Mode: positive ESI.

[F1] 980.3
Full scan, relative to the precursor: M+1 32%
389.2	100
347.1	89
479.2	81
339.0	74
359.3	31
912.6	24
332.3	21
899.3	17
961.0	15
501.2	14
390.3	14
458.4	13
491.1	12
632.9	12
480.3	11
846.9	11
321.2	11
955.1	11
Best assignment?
Tentative composition C44H51O25+. What was isolated is the M+1 isotope of that ion. Eluted at 22.8 min. Energy setting: 35.

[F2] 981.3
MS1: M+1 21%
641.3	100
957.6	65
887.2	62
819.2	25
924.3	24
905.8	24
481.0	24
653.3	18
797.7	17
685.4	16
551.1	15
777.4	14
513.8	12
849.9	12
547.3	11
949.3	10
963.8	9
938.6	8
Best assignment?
Tentative composition C44H51O25+. What was isolated is the M+2 isotope of that ion. Eluted at 22.8 min. Energy setting: 35.

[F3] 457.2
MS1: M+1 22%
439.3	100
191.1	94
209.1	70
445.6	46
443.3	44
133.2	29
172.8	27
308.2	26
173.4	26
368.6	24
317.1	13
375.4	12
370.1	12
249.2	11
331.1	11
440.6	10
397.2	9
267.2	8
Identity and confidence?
Tentative composition C22H33O10+. The call may need more than this one scan. Eluted at 23.2 min. Energy setting: 35.

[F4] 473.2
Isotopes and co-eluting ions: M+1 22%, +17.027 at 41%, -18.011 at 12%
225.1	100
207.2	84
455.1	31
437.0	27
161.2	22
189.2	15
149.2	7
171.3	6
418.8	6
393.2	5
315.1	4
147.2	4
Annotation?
Tentative composition C22H33O11+. The call may need more than this one scan. Eluted at 23.9 min. Energy setting: 35.

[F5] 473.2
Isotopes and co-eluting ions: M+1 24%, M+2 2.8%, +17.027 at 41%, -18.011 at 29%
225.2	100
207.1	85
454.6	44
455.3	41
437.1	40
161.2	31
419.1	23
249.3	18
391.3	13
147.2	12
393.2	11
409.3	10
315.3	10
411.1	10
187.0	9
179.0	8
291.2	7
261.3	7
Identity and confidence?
Tentative composition C22H33O11+. The call may need more than this one scan. Eluted at 24.0 min. Energy setting: 35.

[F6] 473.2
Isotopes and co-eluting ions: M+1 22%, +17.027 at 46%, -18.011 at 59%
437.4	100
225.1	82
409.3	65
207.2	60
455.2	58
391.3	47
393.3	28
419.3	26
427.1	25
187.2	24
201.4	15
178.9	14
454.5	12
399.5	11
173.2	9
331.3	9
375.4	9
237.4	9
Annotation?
Tentative composition C22H33O11+. The call may need more than this one scan. Eluted at 24.0 min. Energy setting: 35.

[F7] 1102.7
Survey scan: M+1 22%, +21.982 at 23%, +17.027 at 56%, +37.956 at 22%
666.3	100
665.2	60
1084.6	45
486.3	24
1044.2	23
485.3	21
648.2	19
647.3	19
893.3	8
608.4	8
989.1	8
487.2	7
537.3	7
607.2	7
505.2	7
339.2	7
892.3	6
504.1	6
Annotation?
[M+H]+ of C60H92N8O11; a weak lead is Aureobasidin A, CCC(C)C1NC(=O)C2CCCN2C(=O)C(Cc2ccccc2)N(C)C(=O)C(Cc2ccccc2)NC(=O)C(C(C)C)N(C)C(=O)C(C(C)CC)OC(=O)C(C(C)(C)O)N(C)C(=O)C(CC(C)C)NC(=O)C(C(C)C)N(C)C1=O or something close to it. What was isolated is the M+1 isotope of that ion. Eluted at 24.2 min. Energy setting: 35.

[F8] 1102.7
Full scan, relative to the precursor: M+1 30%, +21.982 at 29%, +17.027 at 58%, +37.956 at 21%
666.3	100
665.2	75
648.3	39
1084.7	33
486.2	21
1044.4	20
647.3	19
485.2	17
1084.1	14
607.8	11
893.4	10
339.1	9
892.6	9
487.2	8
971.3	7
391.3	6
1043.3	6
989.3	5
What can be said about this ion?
[M+H]+ of C60H92N8O11; a weak lead is Aureobasidin A, CCC(C)C1NC(=O)C2CCCN2C(=O)C(Cc2ccccc2)N(C)C(=O)C(Cc2ccccc2)NC(=O)C(C(C)C)N(C)C(=O)C(C(C)CC)OC(=O)C(C(C)(C)O)N(C)C(=O)C(CC(C)C)NC(=O)C(C(C)C)N(C)C1=O or something close to it. What was isolated is the M+1 isotope of that ion. Eluted at 24.2 min. Energy setting: 35.

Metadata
Source given for the study: Spinacia oleracea
Instrument: LTQ-FT (Thermo Fisher Scientific)
Sample metadata: organism: Spinacia oleracea; cultivar: Wasesaradaakari; tissue: leaf
